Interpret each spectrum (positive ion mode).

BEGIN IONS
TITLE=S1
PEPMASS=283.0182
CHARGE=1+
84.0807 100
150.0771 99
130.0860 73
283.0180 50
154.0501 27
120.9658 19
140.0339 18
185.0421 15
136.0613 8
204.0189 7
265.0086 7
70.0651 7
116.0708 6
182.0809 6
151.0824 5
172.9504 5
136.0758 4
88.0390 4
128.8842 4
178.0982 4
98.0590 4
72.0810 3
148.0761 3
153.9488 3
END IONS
Neutral losses: H3PO4 to 185.0421, C6H10O5 to 120.9658. Fragments with one fitting formula: 140.0339 C6H6NO3+, 70.0651 C4H8N+. Observed at 0.3 min.

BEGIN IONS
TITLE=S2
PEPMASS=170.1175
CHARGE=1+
138.0911 100 C8H12NO+
128.9506 84
146.9612 61
170.1171 37 C9H16NO2+ precursor
110.0597 26 C6H8NO+
89.0707 25
110.0961 23 C7H12N+
72.0809 21 C4H10N+
95.0855 18 C7H11+
140.1070 12 C8H14NO+
72.0447 10 C3H6NO+
55.9348 10
88.9683 10
72.9372 6
93.0703 6 C7H9+
96.0443 6 C5H6NO+
96.0807 6 C6H10N+
70.9581 6
83.0854 5 C6H11+
88.9524 5
148.0181 5
146.9817 5
97.0650 5 C6H9O+
82.0652 4
92.0496 4
69.0700 4
85.0647 4
139.0948 3
END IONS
Ion C9H16NO2+, likely [M+H]+ of C9H15NO2; structure open. Observed at 2.6 min.

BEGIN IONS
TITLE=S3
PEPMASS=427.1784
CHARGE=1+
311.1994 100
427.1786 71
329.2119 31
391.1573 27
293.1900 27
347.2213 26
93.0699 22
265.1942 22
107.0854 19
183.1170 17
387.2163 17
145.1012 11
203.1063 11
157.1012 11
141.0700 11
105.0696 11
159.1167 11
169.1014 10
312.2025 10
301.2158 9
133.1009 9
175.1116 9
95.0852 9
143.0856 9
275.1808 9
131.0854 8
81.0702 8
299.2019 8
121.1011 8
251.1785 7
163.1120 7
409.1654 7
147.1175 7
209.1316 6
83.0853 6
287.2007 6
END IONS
Ranked ion formulas (unconfirmed): C21H33O5P2+ 0.19. Neutral losses: 2 H2O to 391.1573, SO3 to 347.2213. Fragments with one fitting formula: 169.1014 C13H13+, 163.1120 C11H15O+, 159.1167 C12H15+, 157.1012 C12H13+, 145.1012 C11H13+, 143.0856 C11H11+, 141.0700 C11H9+, 133.1009 C10H13+, 131.0854 C10H11+, 121.1011 C9H13+, 107.0854 C8H11+, 105.0696 C8H9+, 95.0852 C7H11+, 93.0699 C7H9+, 83.0853 C6H11+, 81.0702 C6H9+. Observed at 2.9 min.

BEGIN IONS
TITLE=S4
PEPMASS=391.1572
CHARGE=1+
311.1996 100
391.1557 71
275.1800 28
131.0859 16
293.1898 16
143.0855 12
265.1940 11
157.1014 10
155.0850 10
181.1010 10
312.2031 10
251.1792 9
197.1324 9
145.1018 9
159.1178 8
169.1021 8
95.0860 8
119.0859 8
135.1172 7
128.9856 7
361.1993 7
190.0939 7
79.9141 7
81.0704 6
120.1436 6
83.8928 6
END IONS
Neutral losses: SO3 to 311.1996. Fragments with one fitting formula: 157.1014 C12H13+, 155.0850 C12H11+, 143.0855 C11H11+, 131.0859 C10H11+, 119.0859 C9H11+. Observed at 2.9 min.

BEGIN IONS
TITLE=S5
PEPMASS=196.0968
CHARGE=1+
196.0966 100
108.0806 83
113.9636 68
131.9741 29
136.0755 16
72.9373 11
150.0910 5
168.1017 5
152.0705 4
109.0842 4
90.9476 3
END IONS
Ion C10H14NO3+, likely [M+H]+ of C10H13NO3; structure open. Observed at 3.1 min.

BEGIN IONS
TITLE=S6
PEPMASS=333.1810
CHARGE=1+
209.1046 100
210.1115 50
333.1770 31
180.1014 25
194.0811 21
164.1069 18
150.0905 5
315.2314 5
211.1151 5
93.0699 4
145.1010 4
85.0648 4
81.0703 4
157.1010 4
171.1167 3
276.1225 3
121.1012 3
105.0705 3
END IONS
Ranked ion formulas (unconfirmed): C18H25N2O4+ 0.27. Fragments with one fitting formula: 164.1069 C10H14NO+. Observed at 3.5 min.

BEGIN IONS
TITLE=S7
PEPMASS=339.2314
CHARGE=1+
339.2305 100 C23H31O2+ precursor
257.1522 51
321.2212 42 C23H29O+
239.1425 24 C17H19O+
195.1163 22 C15H15+
283.1682 20 C19H23O2+
231.1382 11 C15H19O2+
303.2082 9
221.1326 9 C17H17+
229.1231 9
271.1669 8
157.1002 7 C12H13+
171.1174 7 C13H15+
144.0805 7
95.0851 5 C7H11+
297.1830 5
185.9247 5
83.0852 4 C6H11+
56.0554 4
64.9257 4
END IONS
Best ion formula, uncertain: C23H31O2+. Observed at 4.2 min.

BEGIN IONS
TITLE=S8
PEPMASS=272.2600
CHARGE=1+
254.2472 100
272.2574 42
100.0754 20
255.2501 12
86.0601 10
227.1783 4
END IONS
Fragments with one fitting formula: 100.0754 C5H10NO+, 86.0601 C4H8NO+. Observed at 5.2 min.

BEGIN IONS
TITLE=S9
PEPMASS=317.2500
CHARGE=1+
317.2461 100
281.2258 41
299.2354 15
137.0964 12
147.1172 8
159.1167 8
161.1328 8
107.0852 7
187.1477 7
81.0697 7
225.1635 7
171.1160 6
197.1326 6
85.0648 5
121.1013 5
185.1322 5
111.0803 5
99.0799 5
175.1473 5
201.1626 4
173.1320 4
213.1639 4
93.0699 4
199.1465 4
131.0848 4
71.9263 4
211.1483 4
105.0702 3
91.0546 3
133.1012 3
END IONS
Fragments with one fitting formula: 111.0803 C7H11O+, 107.0852 C8H11+, 105.0702 C8H9+, 99.0799 C6H11O+, 93.0699 C7H9+, 91.0546 C7H7+, 85.0648 C5H9O+, 81.0697 C6H9+. Observed at 6.3 min.

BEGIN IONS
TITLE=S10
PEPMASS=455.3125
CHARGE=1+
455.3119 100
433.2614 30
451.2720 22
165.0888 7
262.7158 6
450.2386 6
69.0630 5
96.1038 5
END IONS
The ion is C27H44NaO4+. This ion alone may not settle the call. Observed at 6.8 min.

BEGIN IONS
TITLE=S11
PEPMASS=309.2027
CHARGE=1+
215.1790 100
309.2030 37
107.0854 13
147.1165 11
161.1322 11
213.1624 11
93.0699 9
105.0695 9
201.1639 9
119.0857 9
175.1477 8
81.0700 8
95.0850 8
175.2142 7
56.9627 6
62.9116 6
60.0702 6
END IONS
Ranked ion formulas (unconfirmed): C16H30NaO4+ 0.09. Fragments with one fitting formula: 107.0854 C8H11+, 105.0695 C8H9+, 95.0850 C7H11+, 93.0699 C7H9+, 81.0700 C6H9+. Observed at 7.2 min.

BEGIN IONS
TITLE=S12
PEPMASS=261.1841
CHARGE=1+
215.1793 100 C16H23+
261.1876 24 C17H25O2+ precursor
199.9967 6
90.9766 5
END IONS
Ion C17H25O2+, likely [M+H]+ of C17H24O2; structure open. Observed at 7.5 min.

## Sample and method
Species: Rattus
Instrument: Q Exactive
Preparation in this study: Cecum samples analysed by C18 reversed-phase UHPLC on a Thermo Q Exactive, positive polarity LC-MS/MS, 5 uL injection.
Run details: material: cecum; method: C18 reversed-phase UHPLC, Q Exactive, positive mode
Study: SEED - Rat Cecum
